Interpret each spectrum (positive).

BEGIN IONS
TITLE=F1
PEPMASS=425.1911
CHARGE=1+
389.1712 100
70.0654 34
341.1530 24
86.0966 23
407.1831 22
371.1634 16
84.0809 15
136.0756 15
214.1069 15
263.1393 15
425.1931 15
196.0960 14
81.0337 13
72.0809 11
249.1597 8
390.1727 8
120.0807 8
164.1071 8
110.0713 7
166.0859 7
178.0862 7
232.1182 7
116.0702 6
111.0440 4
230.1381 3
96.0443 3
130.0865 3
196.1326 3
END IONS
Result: C20H29N2O8+; most likely C20H28N2O8 as [M+H]+. No structure assigned. Likely class: Carboxylic acids and derivatives. A better scan would help confirm this. Estimated probability 0.93. It comes off at 65 s.
Assigned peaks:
m/z 425.1931 C20H29N2O8+ precursor
m/z 407.1831 C20H27N2O7+ (loss of H2O)
m/z 389.1712 C20H25N2O6+ (loss of 2 H2O)
m/z 263.1393 C14H19N2O3+
m/z 249.1597 C14H21N2O2+
m/z 232.1182 C10H18NO5+
m/z 214.1069 C10H16NO4+
m/z 196.0960 C10H14NO3+
m/z 178.0862 C10H12NO2+
m/z 166.0859 C9H12NO2+
m/z 164.1071 C10H14NO+
m/z 136.0756 C8H10NO+
m/z 120.0807 C8H10N+
m/z 116.0702 C5H10NO2+
m/z 86.0966 C5H12N+
m/z 84.0809 C5H10N+
m/z 81.0337 C5H5O+
m/z 72.0809 C4H10N+
m/z 70.0654 C4H8N+
Structure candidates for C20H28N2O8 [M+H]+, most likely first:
O=C(O)C(Cc1ccccc1)NC(=O)C1CCCN1CC(=O)C(O)C(O)C(O)CO (in silico): 0.09
O=C(O)C(Cc1ccccc1)NC(=O)C1CCCN1CC1(O)OC(CO)C(O)C1O (in silico): 0.08
other: 0.83

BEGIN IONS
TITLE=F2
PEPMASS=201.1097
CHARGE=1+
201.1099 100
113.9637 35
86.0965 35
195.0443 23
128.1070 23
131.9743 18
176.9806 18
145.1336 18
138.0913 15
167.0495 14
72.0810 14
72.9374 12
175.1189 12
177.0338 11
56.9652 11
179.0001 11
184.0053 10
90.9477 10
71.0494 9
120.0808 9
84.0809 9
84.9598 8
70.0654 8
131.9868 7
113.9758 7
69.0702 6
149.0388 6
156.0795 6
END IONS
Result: Low-mass fragments fit 128.1070 C7H14NO+, 120.0808 C8H10N+, 84.0809 C5H10N+, 72.0810 C4H10N+, 70.0654 C4H8N+. It comes off at 66 s.

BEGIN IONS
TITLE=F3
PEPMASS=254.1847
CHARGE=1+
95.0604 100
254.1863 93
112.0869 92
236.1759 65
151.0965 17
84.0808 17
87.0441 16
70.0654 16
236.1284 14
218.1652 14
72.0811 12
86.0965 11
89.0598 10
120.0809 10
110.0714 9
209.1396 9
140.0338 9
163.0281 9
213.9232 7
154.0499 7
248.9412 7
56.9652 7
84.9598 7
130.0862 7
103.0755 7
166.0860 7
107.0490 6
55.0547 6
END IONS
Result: C13H24N3O2+; most likely C13H23N3O2 as [M+H]+. No structure assigned. Likely class: Fatty Acyls. Estimated probability 0.90. It comes off at 66 s.
Assigned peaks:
m/z 254.1863 C13H24N3O2+ precursor
m/z 236.1759 C13H22N3O+ (loss of H2O)
m/z 218.1652 C13H20N3+ (loss of 2 H2O)
m/z 166.0860 C9H12NO2+ (loss of C4H12N2)
m/z 130.0862 C6H12NO2+
m/z 120.0809 C8H10N+
m/z 112.0869 C5H10N3+
m/z 110.0714 C5H8N3+
m/z 107.0490 C7H7O+
m/z 103.0755 C5H11O2+
m/z 95.0604 C5H7N2+
m/z 87.0441 C4H7O2+
m/z 86.0965 C5H12N+
m/z 84.0808 C5H10N+
m/z 72.0811 C4H10N+
m/z 70.0654 C4H8N+
m/z 55.0547 C4H7+
Structure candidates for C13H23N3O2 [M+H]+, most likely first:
CCCCCC(O)CC(=O)NCCc1cnc[nH]1 (in silico): 0.14
other: 0.86

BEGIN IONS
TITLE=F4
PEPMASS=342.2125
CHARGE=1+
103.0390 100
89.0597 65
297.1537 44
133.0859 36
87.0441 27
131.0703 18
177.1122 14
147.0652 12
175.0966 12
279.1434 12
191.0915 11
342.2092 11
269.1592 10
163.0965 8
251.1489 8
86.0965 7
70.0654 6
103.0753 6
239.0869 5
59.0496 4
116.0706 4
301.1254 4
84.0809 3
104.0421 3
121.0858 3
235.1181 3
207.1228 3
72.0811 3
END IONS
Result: Tentatively CCOC(=O)COCCOCCOCCOCCOCCO or a related isomer (C14H28O8, [M+NH4]+). Estimated probability 0.51. It comes off at 66 s.
Assigned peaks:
m/z 342.2092 C14H32NO8+ precursor
m/z 297.1537 C12H25O8+ (loss of C2H7N)
m/z 279.1434 C12H23O7+ (loss of C2H9NO)
m/z 269.1592 C11H25O7+ (loss of C3H7NO)
m/z 251.1489 C11H23O6+ (loss of C3H9NO2)
m/z 177.1122 C8H17O4+
m/z 175.0966 C8H15O4+
m/z 163.0965 C7H15O4+
m/z 147.0652 C6H11O4+
m/z 133.0859 C6H13O3+
m/z 131.0703 C6H11O3+
m/z 103.0753 C5H11O2+
m/z 103.0390 C4H7O3+
m/z 89.0597 C4H9O2+
m/z 87.0441 C4H7O2+
m/z 59.0496 C3H7O+
Structure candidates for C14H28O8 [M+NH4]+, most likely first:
CCOC(=O)COCCOCCOCCOCCOCCO: 0.42
other: 0.58

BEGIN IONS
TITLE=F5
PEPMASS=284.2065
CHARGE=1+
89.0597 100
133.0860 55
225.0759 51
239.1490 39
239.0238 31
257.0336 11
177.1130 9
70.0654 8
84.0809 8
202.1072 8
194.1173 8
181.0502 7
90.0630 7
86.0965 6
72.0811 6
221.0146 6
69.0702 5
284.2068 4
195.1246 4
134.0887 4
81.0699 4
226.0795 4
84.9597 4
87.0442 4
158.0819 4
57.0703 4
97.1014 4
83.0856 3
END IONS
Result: C12H30NO6+; most likely C12H26O6 as [M+NH4]+. No structure assigned. Likely class: Organooxygen compounds. A better scan would help confirm this. Estimated probability 0.86. It comes off at 67 s.
Assigned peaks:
m/z 284.2068 C12H30NO6+ precursor
m/z 239.1490 C10H23O6+ (loss of C2H7N)
m/z 133.0860 C6H13O3+
m/z 89.0597 C4H9O2+
m/z 81.0699 C6H9+
m/z 69.0702 C5H9+
Structure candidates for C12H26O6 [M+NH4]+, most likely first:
3,6,9,12,15-Pentaoxaheptadecan-1-ol, CCOCCOCCOCCOCCOCCO: 0.49
other: 0.51

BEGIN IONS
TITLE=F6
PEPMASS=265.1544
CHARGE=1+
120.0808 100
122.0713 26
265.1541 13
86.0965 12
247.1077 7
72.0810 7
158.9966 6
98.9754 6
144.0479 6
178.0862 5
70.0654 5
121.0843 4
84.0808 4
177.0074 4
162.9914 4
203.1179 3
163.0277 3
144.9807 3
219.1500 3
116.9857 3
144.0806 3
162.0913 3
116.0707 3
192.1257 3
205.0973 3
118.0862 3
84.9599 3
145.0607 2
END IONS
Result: Likely Phenylalanylvaline, CC(C)C(NC(=O)C(N)Cc1ccccc1)C(=O)O or a close isomer (C14H20N2O3, [M+H]+). Estimated probability 0.85. It comes off at 67 s.
Assigned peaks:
m/z 265.1541 C14H21N2O3+ precursor
m/z 178.0862 C10H12NO2+ (loss of C4H9NO)
m/z 120.0808 C8H10N+
m/z 86.0965 C5H12N+
m/z 84.0808 C5H10N+
m/z 72.0810 C4H10N+
m/z 70.0654 C4H8N+
Structure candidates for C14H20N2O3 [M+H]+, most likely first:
Phenylalanylvaline, CC(C)C(NC(=O)C(N)Cc1ccccc1)C(=O)O: 0.85
other: 0.15

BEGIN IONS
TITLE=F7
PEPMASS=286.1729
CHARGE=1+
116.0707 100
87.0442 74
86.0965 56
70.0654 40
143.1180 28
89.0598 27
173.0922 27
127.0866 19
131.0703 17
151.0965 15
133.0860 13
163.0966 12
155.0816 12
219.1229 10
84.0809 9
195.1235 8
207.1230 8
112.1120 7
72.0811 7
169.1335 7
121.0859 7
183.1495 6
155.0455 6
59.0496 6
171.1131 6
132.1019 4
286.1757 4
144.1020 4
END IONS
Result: C13H24N3O4+; most likely C13H23N3O4 as [M+H]+. No structure assigned. Estimated probability 0.74. It comes off at 67 s.
Assigned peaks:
m/z 286.1757 C13H24N3O4+ precursor
m/z 183.1495 C10H19N2O+
m/z 173.0922 C7H13N2O3+
m/z 171.1131 C8H15N2O2+
m/z 169.1335 C9H17N2O+
m/z 163.0966 C7H15O4+
m/z 155.0816 C7H11N2O2+
m/z 155.0455 C6H7N2O3+
m/z 151.0965 C6H15O4+
m/z 144.1020 C7H14NO2+
m/z 143.1180 C7H15N2O+
m/z 133.0860 C6H13O3+
m/z 132.1019 C6H14NO2+
m/z 131.0703 C6H11O3+
m/z 127.0866 C6H11N2O+
m/z 121.0859 C5H13O3+
m/z 116.0707 C5H10NO2+
m/z 112.1120 C7H14N+
m/z 89.0598 C4H9O2+
m/z 87.0442 C4H7O2+
m/z 86.0965 C5H12N+
m/z 84.0809 C5H10N+
m/z 72.0811 C4H10N+
m/z 70.0654 C4H8N+
m/z 59.0496 C3H7O+

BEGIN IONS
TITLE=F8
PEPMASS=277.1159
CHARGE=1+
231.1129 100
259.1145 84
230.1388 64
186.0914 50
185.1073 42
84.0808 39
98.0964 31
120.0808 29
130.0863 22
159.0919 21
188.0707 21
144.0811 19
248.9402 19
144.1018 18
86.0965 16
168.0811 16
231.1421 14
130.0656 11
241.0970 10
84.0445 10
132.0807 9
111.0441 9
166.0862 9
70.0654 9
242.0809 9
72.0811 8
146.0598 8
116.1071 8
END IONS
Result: Low-mass fragments fit 132.0807 C9H10N+, 130.0863 C6H12NO2+, 120.0808 C8H10N+, 116.1071 C6H14NO+, 111.0441 C6H7O2+, 98.0964 C6H12N+, 86.0965 C5H12N+, 84.0808 C5H10N+, 84.0445 C4H6NO+, 72.0811 C4H10N+, 70.0654 C4H8N+. It comes off at 68 s.

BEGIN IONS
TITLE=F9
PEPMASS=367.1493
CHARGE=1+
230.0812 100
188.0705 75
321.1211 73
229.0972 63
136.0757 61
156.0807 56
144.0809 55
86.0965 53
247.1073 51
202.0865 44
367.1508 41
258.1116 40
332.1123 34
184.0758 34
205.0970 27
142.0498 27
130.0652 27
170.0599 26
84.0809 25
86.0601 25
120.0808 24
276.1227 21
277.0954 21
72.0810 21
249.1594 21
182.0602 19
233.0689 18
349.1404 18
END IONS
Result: Mass differences fit H2O to 349.1404, H2O + NH3 to 332.1123, C6H10O5 to 205.0970. Tentative formulas, best first: C17H23N2O7+ (score 0.89, explains 100%). The first would be C17H22N2O7 as [M+H]+. Under C17H23N2O7+: fragment formulas: 349.1404 C17H21N2O6+, 332.1123 C17H18NO6+, 276.1227 C15H18NO4+, 258.1116 C15H16NO3+, 249.1594 C14H21N2O2+, 247.1073 C13H15N2O3+, 230.0812 C13H12NO3+, 229.0972 C13H13N2O2+, 205.0970 C11H13N2O2+, 202.0865 C12H12NO2+, 188.0705 C11H10NO2+, 184.0758 C12H10NO+, 182.0602 C12H8NO+, 170.0599 C11H8NO+, 156.0807 C11H10N+, 144.0809 C10H10N+, 142.0498 C6H8NO3+, 136.0757 C8H10NO+, 130.0652 C9H8N+, 120.0808 C8H10N+, 86.0965 C5H12N+, 86.0601 C4H8NO+, 84.0809 C5H10N+, 72.0810 C4H10N+. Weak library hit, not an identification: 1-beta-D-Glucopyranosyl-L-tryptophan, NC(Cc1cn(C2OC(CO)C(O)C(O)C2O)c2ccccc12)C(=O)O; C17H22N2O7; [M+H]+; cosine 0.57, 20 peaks. It comes off at 68 s.

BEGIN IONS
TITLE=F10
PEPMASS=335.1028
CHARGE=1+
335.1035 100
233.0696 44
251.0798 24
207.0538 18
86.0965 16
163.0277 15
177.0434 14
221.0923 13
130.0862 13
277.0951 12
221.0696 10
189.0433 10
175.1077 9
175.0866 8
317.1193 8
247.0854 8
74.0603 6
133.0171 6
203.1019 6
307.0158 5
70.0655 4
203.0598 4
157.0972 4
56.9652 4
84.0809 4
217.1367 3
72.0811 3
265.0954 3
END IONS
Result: Likely metal adduct ion. Estimated probability 0.61. It comes off at 70 s.

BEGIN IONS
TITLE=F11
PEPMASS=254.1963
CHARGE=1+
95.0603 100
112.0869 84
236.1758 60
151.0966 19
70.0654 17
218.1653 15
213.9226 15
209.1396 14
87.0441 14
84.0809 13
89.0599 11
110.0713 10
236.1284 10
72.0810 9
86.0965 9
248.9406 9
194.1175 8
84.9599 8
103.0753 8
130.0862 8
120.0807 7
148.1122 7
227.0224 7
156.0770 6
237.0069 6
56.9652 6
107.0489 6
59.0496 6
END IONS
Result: Mass differences fit C2H7N to 209.1396. Low-mass fragments fit 112.0869 C5H10N3+, 95.0603 C5H7N2+. It comes off at 70 s.

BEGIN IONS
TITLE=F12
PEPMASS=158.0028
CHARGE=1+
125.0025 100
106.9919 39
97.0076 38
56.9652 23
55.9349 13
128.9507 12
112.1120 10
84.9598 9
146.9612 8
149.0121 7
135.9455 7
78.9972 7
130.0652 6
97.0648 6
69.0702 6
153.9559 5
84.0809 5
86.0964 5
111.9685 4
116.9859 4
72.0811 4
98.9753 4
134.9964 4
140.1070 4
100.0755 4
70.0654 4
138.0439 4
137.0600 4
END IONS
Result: Not annotated. It comes off at 70 s.

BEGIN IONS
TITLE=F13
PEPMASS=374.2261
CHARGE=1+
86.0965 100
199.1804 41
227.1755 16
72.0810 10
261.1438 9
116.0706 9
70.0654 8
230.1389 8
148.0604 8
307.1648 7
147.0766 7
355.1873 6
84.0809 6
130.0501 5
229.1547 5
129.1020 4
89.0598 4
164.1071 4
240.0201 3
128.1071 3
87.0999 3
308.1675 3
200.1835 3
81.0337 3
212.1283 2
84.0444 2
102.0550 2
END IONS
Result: Tentatively Ile-Ile-Glu, CCC(C)C(N)C(=O)NC(C(=O)NC(CCC(=O)O)C(=O)O)C(C)CC or a related isomer (C17H31N3O6, [M+H]+). Estimated probability 0.51. It comes off at 70 s.
Assigned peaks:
m/z 307.1648 C16H23N2O4+ (loss of CH9NO2)
m/z 261.1438 C11H21N2O5+
m/z 230.1389 C11H20NO4+
m/z 229.1547 C11H21N2O3+
m/z 227.1755 C12H23N2O2+
m/z 199.1804 C11H23N2O+
m/z 148.0604 C5H10NO4+
m/z 147.0766 C5H11N2O3+
m/z 130.0501 C5H8NO3+
m/z 129.1020 C6H13N2O+
m/z 116.0706 C5H10NO2+
m/z 86.0965 C5H12N+
m/z 84.0809 C5H10N+
m/z 72.0810 C4H10N+
m/z 70.0654 C4H8N+
Structure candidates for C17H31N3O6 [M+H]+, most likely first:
Ile-Ile-Glu, CCC(C)C(N)C(=O)NC(C(=O)NC(CCC(=O)O)C(=O)O)C(C)CC: 0.16
Leu-Leu-Glu, CC(C)CC(N)C(=O)NC(CC(C)C)C(=O)NC(CCC(=O)O)C(=O)O: 0.10
Ile-Leu-Glu, CCC(C)C(N)C(=O)NC(CC(C)C)C(=O)NC(CCC(=O)O)C(=O)O: 0.07
Leu-Ile-Glu, CCC(C)C(NC(=O)C(N)CC(C)C)C(=O)NC(CCC(=O)O)C(=O)O: 0.05
other: 0.62

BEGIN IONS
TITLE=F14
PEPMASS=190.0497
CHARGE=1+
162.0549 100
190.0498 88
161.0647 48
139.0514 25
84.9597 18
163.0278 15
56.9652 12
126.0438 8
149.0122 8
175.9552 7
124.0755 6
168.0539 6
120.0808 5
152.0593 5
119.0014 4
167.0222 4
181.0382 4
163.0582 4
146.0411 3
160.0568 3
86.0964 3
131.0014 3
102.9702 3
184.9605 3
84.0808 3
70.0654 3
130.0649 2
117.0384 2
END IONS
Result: Tentatively Kynurenic acid, O=C(O)c1cc(=O)c2ccccc2[nH]1 or a related isomer (C10H7NO3, [M+H]+). It comes off at 71 s.

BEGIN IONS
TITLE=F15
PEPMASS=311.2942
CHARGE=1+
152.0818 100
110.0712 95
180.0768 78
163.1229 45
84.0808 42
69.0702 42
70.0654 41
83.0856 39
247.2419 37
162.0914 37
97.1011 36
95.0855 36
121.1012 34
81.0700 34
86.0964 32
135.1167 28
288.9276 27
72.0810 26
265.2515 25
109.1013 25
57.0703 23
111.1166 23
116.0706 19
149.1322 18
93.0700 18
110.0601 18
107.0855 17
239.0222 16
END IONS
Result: Low-mass fragments fit 111.1166 C8H15+, 110.0712 C5H8N3+, 110.0601 C6H8NO+, 109.1013 C8H13+, 107.0855 C8H11+, 97.1011 C7H13+, 95.0855 C7H11+, 93.0700 C7H9+, 86.0964 C5H12N+, 84.0808 C5H10N+, 83.0856 C6H11+, 81.0700 C6H9+, 72.0810 C4H10N+, 70.0654 C4H8N+, 69.0702 C5H9+, 57.0703 C4H9+. It comes off at 71 s.

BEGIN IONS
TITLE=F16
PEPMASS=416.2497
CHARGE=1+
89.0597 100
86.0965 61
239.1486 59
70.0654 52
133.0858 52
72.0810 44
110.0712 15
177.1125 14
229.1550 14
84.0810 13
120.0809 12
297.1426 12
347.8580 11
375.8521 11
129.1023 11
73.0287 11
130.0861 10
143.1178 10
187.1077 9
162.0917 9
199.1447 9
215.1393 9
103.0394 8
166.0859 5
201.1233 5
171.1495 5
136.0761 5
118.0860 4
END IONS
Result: Tentative composition C18H34N5O6+. A better scan would help confirm this. Estimated probability 0.72. It comes off at 71 s.
Assigned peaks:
m/z 297.1426 C12H19N5O4+•
m/z 239.1486 C10H23O6+
m/z 229.1550 C11H21N2O3+
m/z 215.1393 C10H19N2O3+
m/z 201.1233 C9H17N2O3+
m/z 199.1447 C10H19N2O2+
m/z 187.1077 C8H15N2O3+
m/z 171.1495 C9H19N2O+
m/z 166.0859 C9H12NO2+
m/z 162.0917 C10H12NO+
m/z 143.1178 C7H15N2O+
m/z 136.0761 C8H10NO+
m/z 133.0858 C6H13O3+
m/z 130.0861 C6H12NO2+
m/z 129.1023 C6H13N2O+
m/z 120.0809 C8H10N+
m/z 118.0860 C5H12NO2+
m/z 110.0712 C5H8N3+
m/z 103.0394 C4H7O3+
m/z 89.0597 C4H9O2+
m/z 86.0965 C5H12N+
m/z 84.0810 C5H10N+
m/z 73.0287 C3H5O2+
m/z 72.0810 C4H10N+
m/z 70.0654 C4H8N+

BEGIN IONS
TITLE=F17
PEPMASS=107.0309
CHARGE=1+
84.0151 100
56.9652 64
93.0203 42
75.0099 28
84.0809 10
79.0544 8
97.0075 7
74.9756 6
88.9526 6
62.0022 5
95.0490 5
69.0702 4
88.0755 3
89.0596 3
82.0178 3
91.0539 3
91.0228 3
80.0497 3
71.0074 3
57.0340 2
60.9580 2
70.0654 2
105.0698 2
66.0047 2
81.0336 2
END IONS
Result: No confident match or formula. It comes off at 71 s.

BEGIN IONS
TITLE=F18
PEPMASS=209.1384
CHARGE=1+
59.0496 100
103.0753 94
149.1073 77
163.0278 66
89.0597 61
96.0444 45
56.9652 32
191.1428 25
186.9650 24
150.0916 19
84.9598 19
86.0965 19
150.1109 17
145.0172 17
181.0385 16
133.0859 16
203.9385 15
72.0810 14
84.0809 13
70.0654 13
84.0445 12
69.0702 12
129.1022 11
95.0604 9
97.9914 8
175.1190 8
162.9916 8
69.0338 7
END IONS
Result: Low-mass fragments fit 150.0916 C9H12NO+, 149.1073 C9H13N2+, 133.0859 C6H13O3+, 103.0753 C5H11O2+, 96.0444 C5H6NO+, 95.0604 C5H7N2+, 89.0597 C4H9O2+, 86.0965 C5H12N+, 84.0809 C5H10N+, 84.0445 C4H6NO+, 72.0810 C4H10N+, 70.0654 C4H8N+, 59.0496 C3H7O+. It comes off at 72 s.

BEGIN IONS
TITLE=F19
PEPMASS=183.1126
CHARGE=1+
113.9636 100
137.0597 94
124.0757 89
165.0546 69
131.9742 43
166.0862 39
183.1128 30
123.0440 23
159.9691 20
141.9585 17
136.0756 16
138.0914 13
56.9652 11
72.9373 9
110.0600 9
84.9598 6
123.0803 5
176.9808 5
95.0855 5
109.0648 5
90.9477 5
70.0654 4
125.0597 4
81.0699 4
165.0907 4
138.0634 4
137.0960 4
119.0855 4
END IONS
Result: Ion formula C9H15N2O2+; adduct and structure open. Another ion of the same compound would help confirm this. Estimated probability 0.91. It comes off at 72 s.
Assigned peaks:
m/z 183.1128 C9H15N2O2+ precursor
m/z 166.0862 C9H12NO2+ (loss of NH3)
m/z 138.0914 C8H12NO+ (loss of CH3NO)
m/z 137.0597 C8H9O2+ (loss of CH6N2)
m/z 136.0756 C8H10NO+ (loss of CH5NO)
m/z 125.0597 C7H9O2+ (loss of C2H6N2)
m/z 124.0757 C7H10NO+ (loss of C2H5NO)
m/z 123.0803 C8H11O+ (loss of CH4N2O)
m/z 123.0440 C7H7O2+ (loss of C2H8N2)
m/z 110.0600 C6H8NO+ (loss of C3H7NO)
m/z 109.0648 C7H9O+ (loss of C2H6N2O)
m/z 95.0855 C7H11+ (loss of C2H4N2O2)
m/z 81.0699 C6H9+
m/z 70.0654 C4H8N+

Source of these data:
Source: Homo sapiens
Instrument: Q Exactive
Study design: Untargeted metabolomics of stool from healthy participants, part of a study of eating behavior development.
Material: stool
Method: C18 RP-UHPLC, Q Exactive, positive mode
Extract: ethanol-water (9:1)
Clinical group: healthy
Data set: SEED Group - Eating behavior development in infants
